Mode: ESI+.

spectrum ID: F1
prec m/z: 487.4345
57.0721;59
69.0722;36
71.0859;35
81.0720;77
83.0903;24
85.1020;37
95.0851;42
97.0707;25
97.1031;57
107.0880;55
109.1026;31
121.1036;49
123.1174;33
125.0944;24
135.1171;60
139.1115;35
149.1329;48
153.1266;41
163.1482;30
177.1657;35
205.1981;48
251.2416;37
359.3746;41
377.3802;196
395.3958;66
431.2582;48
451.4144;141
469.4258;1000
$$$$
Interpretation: Likely the lipid MG 26:0;O (C29H58O5, [M+H]+). Observed at 578 s.
Fragment ions: 95.0851 C7H11+; 135.1171 C10H15+; 149.1329 C11H17+; 153.1266 C10H17O+; 377.3802 C26H49O+ (C3H10O4 lost); 451.4144 C29H55O3+ (2 H2O lost); 469.4258 C29H57O4+ (H2O lost)

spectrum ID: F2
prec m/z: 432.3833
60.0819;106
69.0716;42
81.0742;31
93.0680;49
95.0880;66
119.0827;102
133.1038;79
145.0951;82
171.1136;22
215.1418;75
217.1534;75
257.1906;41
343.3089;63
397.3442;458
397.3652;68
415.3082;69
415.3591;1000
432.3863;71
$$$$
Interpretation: Likely formula C28H46O2 ([M+NH4]+, ion C28H50NO2+). Observed at 578 s.
Fragment ions: 215.1418 C15H19O+; 397.3442 C28H45O+ (H2O + NH3 lost); 415.3591 C28H47O2+ (NH3 lost); 432.3863 C28H50NO2+ (precursor)

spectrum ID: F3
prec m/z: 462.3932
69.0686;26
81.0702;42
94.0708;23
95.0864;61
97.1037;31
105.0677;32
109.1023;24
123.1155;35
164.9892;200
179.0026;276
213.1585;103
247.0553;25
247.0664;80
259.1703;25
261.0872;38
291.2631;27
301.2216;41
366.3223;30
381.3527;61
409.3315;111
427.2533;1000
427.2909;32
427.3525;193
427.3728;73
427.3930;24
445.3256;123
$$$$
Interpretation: Best ion formula, uncertain: C29H52NO3+. Another ion of the same compound would help confirm this. Some main peaks are unassigned, so the spectrum may be mixed. Observed at 578 s.

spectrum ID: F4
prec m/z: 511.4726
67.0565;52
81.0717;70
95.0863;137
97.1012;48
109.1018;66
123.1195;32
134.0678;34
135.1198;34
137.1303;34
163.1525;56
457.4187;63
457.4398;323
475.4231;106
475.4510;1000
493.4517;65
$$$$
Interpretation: Best ion formula, uncertain: C32H63O4+. Observed at 578 s.
Fragment ions: 95.0863 C7H11+; 97.1012 C7H13+; 109.1018 C8H13+; 457.4398 C32H57O+ (3 H2O lost); 475.4510 C32H59O2+ (2 H2O lost)

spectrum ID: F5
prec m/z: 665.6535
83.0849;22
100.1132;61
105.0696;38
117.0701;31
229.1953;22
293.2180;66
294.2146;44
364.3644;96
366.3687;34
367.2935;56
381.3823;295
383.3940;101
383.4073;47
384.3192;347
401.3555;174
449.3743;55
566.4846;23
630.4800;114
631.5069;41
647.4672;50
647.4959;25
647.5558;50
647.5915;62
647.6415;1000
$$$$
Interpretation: Likely formula C42H84N2O3 ([M+H]+, ion C42H85N2O3+). Likely class: Fatty Acyls. A better scan would help confirm this. Observed at 578 s.
Candidates for C42H84N2O3 [M+H]+, with the chance of each: CCCCCCCCCCCCCCCCCC(=O)NCCCCCCNC(=O)CCCCCCCCCCC(O)CCCCCC (in silico) 0.15; CCCCCCCCCCCCCCCCCC(=O)NCCCCCCNC(=O)CC(O)CCCCCCCCCCCCCCC (in silico) 0.03; not listed 0.82
Fragment ions: 100.1132 C6H14N+; 381.3823 C24H49N2O+; 647.6415 C42H83N2O2+ (H2O lost)

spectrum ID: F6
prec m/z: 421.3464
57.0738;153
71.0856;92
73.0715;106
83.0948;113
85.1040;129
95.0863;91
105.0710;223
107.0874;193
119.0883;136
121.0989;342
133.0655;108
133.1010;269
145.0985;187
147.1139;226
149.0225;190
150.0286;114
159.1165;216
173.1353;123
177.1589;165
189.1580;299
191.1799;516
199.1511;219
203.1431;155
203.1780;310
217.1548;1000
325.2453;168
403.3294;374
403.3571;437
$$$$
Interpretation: Fragments with one fitting formula: 133.1010 C10H13+, 105.0710 C8H9+, 95.0863 C7H11+, 71.0856 C5H11+. No formula scored well. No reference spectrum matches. Observed at 579 s.

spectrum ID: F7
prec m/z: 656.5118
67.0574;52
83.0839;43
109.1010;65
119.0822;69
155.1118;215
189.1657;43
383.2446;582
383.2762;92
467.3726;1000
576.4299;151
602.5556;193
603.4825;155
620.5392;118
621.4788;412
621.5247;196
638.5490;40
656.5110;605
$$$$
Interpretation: Neutral losses: H2O + NH3 to 621.4788, HCl to 620.5392. Fragments with one fitting formula: 109.1010 C8H13+. No formula scored well. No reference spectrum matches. Observed at 579 s.

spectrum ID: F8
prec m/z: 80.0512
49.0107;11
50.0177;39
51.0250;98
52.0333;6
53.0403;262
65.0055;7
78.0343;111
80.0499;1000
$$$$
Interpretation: Ion formula C5H6N+; adduct and structure open. Observed at 580 s.

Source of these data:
Mass spectrometer: TripleTOF 5600
Sample: run type: pooled QC; method: positive mode, TripleTOF 5600
Title: Nitrogen deposition soil samples
Repository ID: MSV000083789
